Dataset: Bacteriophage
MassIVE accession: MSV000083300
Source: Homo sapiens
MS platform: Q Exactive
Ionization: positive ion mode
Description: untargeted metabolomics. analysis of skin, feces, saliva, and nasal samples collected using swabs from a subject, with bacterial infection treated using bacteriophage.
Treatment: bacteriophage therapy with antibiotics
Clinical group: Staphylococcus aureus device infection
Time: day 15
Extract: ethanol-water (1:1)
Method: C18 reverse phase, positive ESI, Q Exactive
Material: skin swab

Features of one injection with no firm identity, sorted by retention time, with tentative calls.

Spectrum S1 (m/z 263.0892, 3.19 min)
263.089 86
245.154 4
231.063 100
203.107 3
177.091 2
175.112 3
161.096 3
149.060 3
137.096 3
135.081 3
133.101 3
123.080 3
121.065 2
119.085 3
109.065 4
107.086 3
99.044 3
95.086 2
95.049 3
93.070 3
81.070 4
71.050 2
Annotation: Ion C12H16NaO5+, likely [M+Na]+ of C12H16O5; structure open. Confidence 0.88.
Annotated peaks: 263.089 C12H16NaO5+ (precursor); 231.063 C11H12NaO4+ (loss of CH4O); 81.070 C6H9+ (loss of C6H7NaO5)

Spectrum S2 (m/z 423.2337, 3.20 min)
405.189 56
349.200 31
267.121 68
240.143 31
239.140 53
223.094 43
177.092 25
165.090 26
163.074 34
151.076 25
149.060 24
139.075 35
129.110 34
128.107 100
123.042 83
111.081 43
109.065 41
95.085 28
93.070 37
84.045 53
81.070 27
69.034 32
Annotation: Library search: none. No formula scored well. Low-mass fragments fit 128.107 C7H14NO+, 111.081 C7H11O+, 109.065 C7H9O+, 95.085 C7H11+, 93.070 C7H9+, 84.045 C4H6NO+, 81.070 C6H9+, 69.034 C4H5O+.

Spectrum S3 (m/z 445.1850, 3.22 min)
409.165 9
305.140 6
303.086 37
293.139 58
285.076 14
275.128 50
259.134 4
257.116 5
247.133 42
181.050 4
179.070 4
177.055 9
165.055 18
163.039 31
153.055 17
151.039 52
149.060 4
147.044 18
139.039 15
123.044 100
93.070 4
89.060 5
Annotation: Ion C24H29O8+, likely [M+H]+ of C24H28O8; structure open. Likely class: Flavonoids. Confidence 0.72.
Annotated peaks: 409.165 C24H25O6+ (loss of 2 H2O); 305.140 C17H21O5+ (loss of C7H8O3); 303.086 C16H15O6+ (loss of C8H14O2); 293.139 C16H21O5+ (loss of C8H8O3); 285.076 C16H13O5+ (loss of C8H16O3); 275.128 C16H19O4+ (loss of C8H10O4); 247.133 C15H19O3+ (loss of C9H10O5); 181.050 C9H9O4+; 179.070 C10H11O3+; 177.055 C10H9O3+; 165.055 C9H9O3+; 163.039 C9H7O3+; 153.055 C8H9O3+; 151.039 C8H7O3+; 149.060 C9H9O2+; 147.044 C9H7O2+; 139.039 C7H7O3+; 123.044 C7H7O2+; 89.060 C4H9O2+
